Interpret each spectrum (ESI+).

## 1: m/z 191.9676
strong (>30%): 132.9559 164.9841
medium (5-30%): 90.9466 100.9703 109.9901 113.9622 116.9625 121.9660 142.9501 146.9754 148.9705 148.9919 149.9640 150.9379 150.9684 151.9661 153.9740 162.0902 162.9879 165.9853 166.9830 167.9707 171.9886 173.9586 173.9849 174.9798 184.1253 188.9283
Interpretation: Reads as inorganic or metal-containing ion. (p = 0.65). Elutes at 15.0 min.

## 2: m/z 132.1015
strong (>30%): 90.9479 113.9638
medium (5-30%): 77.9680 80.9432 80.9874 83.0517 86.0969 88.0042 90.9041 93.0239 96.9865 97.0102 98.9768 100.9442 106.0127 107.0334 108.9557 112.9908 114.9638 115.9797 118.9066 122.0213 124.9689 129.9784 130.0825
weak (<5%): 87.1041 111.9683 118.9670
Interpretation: C6H14NO2+; most likely C6H13NO2 as [M+H]+. No structure assigned. Some main peaks are unassigned, so the spectrum may be mixed. Elutes at 15.0 min.

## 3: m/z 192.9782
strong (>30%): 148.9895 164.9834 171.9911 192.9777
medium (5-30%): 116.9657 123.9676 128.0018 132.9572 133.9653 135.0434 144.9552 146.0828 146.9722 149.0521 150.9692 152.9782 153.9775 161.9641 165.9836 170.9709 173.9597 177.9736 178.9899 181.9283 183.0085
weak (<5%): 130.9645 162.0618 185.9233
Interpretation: Reads as inorganic or metal-containing ion. (p = 0.65). Elutes at 14.9 min.

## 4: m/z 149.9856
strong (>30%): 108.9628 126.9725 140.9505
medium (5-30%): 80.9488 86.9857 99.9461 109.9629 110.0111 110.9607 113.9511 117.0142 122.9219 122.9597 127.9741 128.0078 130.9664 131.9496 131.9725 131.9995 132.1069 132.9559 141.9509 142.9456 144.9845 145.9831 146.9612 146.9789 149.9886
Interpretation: Reads as inorganic or metal-containing ion. (p = 0.65). Elutes at 15.0 min.

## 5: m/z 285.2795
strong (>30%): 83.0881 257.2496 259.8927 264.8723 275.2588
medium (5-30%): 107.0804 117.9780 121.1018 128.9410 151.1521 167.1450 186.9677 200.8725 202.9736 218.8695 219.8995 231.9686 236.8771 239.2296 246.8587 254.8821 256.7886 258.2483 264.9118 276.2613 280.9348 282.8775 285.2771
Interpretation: Tentative composition C18H37O2+. This scan alone may not settle the call. Some main peaks are unassigned, so the spectrum may be mixed. Elutes at 15.0 min.

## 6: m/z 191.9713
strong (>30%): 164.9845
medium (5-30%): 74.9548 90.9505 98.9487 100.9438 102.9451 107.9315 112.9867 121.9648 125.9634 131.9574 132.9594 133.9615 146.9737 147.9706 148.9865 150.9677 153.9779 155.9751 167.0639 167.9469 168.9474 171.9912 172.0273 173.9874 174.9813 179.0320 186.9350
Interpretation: Reads as inorganic or metal-containing ion. (p = 0.65). Elutes at 15.0 min.

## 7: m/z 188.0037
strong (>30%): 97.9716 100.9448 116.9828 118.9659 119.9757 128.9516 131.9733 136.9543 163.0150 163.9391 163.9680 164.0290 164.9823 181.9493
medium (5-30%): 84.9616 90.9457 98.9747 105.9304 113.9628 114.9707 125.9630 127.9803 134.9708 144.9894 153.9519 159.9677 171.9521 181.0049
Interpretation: Reads as inorganic or metal-containing ion. (p = 0.65). Elutes at 15.0 min.

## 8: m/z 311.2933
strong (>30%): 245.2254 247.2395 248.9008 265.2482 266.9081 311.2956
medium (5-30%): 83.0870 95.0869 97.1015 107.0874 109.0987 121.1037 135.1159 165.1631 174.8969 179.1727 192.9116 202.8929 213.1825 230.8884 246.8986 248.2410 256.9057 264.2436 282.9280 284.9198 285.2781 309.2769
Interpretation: Ion formula C20H39O2+; adduct and structure open. Some main peaks are unassigned, so the spectrum may be mixed. Elutes at 14.9 min.

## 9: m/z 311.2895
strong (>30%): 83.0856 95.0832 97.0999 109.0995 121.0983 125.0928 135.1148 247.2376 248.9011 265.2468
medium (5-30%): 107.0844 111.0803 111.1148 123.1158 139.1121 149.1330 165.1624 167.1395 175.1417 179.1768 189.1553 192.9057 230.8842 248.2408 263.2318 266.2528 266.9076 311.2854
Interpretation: Losses from the precursor: C2H6O to 265.2468. Low-mass fragments fit 111.0803 C7H11O+, 107.0844 C8H11+, 83.0856 C6H11+. Elutes at 15.0 min.

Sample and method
Source: Mus musculus
Instrument: maXis
Strain: C57Bl/6
Material: feces
Antibiotics: none
Treatment: high-fat diet
Time: 6 months
Health: obese only
Extract: ethanol-water (9:1)
Method: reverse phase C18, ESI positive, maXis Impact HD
Genotype: wild type
Data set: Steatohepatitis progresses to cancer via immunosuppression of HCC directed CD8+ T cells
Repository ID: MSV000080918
